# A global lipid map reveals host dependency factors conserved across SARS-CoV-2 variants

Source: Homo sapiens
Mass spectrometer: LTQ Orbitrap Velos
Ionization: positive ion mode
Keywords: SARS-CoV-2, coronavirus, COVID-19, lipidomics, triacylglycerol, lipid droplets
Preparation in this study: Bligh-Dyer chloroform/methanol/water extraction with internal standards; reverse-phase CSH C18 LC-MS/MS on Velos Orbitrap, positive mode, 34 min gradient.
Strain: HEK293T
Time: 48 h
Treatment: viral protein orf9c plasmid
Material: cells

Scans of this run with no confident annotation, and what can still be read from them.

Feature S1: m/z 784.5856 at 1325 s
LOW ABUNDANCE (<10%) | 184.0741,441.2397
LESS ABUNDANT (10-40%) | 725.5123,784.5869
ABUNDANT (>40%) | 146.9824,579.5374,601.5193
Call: Mass differences fit C3H9N to 725.5123. Best ion formula, uncertain: C42H84NNaO8P+.

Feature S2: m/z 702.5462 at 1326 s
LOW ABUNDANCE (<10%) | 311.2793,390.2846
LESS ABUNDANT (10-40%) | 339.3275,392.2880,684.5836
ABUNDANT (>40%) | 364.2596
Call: Best ion formula, uncertain: C39H77NO7P+. A better scan would help confirm this.

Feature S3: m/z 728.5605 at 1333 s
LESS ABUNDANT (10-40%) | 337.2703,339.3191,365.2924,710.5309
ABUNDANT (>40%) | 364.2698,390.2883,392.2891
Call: Best ion formula, uncertain: C41H79NO7P+. A better scan would help confirm this.

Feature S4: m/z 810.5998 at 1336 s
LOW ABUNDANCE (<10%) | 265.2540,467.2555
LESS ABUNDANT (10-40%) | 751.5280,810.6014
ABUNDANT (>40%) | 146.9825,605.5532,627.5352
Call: Mass differences fit C3H9N to 751.5280. Best ion formula, uncertain: C44H86NNaO8P+. A better scan would help confirm this.

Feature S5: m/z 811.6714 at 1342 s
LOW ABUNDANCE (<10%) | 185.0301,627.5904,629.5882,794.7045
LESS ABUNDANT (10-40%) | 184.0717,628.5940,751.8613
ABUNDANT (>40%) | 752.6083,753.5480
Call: Composition C47H92N2O6P+; not identified further. A better scan would help confirm this.

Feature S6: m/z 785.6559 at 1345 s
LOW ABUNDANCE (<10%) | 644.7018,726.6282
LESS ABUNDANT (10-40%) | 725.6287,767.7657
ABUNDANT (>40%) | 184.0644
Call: C45H90N2O6P+; most likely C45H89N2O6P as [M+H]+. No structure assigned. A better scan would help confirm this.

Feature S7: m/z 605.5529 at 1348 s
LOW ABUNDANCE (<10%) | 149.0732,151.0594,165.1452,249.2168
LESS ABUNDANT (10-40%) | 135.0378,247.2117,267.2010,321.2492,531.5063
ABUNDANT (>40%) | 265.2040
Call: Composition C39H73O4+; not identified further. A better scan would help confirm this. Some main peaks are unassigned, so the spectrum may be mixed.

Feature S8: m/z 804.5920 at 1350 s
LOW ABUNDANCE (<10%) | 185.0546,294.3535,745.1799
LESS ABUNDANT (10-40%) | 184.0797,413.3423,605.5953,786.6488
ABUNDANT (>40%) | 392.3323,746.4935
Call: Best ion formula, uncertain: C47H83NO7P+. A better scan would help confirm this.

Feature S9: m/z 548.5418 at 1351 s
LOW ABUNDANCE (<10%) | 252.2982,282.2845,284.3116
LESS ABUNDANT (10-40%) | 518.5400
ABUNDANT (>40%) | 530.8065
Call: Composition C36H70NO2+; not identified further. A better scan would help confirm this. Some main peaks are unassigned, so the spectrum may be mixed.

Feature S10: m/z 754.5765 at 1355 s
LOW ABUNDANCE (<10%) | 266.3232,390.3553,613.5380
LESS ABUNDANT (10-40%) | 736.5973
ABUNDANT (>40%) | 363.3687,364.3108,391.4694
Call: Composition C43H81NO7P+; not identified further. A better scan would help confirm this. Some main peaks are unassigned, so the spectrum may be mixed.

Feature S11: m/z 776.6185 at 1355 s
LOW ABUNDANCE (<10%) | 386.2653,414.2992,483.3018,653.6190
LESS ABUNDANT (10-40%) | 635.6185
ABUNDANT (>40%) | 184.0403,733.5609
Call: Best ion formula, uncertain: C43H87NO8P+. A better scan would help confirm this.

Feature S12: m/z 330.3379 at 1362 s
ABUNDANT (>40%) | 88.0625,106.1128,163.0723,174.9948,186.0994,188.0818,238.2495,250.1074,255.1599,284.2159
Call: Best ion formula, uncertain: C20H44NO2+. Some main peaks are unassigned, so the spectrum may be mixed.

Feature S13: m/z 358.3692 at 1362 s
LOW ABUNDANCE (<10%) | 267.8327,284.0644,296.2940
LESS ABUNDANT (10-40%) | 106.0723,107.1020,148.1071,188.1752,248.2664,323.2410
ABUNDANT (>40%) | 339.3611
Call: Best ion formula, uncertain: C22H48NO2+. Some main peaks are unassigned, so the spectrum may be mixed.

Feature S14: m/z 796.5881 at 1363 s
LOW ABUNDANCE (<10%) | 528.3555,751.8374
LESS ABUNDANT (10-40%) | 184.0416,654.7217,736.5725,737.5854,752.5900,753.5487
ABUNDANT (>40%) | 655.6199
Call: C45H83NO8P+; most likely C45H82NO8P as [M+H]+. No structure assigned. Class: Glycerophospholipids.

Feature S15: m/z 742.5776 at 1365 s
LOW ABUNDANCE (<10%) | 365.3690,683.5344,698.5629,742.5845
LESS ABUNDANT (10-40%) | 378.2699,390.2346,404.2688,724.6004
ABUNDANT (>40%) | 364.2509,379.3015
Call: Best ion formula, uncertain: C42H81NO7P+.
